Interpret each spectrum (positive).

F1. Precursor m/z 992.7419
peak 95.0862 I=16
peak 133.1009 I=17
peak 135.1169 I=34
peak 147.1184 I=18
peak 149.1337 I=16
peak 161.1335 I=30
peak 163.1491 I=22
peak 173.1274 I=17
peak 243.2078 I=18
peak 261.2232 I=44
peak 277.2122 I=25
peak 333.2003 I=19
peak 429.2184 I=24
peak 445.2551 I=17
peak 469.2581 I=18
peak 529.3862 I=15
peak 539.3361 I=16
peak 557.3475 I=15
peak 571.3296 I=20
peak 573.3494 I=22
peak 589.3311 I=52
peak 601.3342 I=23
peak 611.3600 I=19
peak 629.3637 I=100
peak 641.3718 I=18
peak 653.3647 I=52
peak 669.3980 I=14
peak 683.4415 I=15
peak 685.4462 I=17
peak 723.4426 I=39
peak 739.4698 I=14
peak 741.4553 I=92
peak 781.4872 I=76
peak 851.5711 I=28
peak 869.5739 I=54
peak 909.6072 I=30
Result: Fragments with one fitting formula: 163.1491 C12H19+, 161.1335 C12H17+, 135.1169 C10H15+, 133.1009 C10H13+, 95.0862 C7H11+. RT 9.2 min.

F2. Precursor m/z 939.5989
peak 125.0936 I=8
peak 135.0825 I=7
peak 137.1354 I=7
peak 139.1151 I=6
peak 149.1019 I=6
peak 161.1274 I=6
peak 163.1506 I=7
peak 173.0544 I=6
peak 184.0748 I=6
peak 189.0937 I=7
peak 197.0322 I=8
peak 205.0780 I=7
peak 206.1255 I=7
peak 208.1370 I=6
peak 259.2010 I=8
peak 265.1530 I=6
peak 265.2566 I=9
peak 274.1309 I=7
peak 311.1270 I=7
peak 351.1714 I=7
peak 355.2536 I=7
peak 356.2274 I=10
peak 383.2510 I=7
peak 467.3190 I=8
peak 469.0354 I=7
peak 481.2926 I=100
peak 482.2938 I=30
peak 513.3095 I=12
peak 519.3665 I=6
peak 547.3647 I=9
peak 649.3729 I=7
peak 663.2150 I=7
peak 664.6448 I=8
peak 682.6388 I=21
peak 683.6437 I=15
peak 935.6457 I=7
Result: Best ion formula, uncertain: C56H84NaO10+. Another ion of the same compound would help confirm this. RT 7.3 min.

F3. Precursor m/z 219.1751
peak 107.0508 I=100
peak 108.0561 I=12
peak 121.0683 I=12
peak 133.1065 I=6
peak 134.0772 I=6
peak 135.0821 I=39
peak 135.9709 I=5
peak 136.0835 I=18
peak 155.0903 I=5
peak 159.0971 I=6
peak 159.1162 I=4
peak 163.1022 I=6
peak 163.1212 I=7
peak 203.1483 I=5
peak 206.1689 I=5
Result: Best ion formula, uncertain: C15H23O+. This scan alone may not settle the call. Much of the strong signal is not assigned to this ion. RT 6.0 min.

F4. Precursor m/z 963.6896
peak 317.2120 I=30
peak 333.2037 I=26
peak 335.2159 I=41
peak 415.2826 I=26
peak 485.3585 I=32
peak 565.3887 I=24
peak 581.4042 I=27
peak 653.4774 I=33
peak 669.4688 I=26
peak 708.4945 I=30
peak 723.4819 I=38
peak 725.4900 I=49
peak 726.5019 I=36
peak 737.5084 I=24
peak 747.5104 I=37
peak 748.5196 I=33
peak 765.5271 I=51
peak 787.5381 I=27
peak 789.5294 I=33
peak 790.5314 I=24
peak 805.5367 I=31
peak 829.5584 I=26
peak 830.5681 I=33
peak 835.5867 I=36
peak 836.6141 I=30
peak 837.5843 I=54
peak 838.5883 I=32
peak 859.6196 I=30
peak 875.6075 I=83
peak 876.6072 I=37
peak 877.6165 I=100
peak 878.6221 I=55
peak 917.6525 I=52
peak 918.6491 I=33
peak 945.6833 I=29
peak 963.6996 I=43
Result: Mass differences fit H2O to 945.6833, C2H6O to 917.6525. RT 10.0 min.

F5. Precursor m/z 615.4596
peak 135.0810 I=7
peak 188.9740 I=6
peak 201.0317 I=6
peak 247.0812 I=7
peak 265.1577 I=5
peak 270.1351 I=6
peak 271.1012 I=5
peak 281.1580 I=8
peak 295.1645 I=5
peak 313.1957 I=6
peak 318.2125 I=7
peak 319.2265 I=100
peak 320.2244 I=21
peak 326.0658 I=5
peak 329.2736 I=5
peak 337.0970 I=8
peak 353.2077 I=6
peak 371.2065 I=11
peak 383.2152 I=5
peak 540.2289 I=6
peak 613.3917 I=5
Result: Best ion formula, uncertain: C36H64NaO6+. This scan alone may not settle the call. RT 6.5 min.

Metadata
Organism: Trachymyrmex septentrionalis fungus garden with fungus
Acquired on: maXis
Material: fungus garden
Strain: JKS1884
Extract: dichloromethane-methanol 2:1
Method: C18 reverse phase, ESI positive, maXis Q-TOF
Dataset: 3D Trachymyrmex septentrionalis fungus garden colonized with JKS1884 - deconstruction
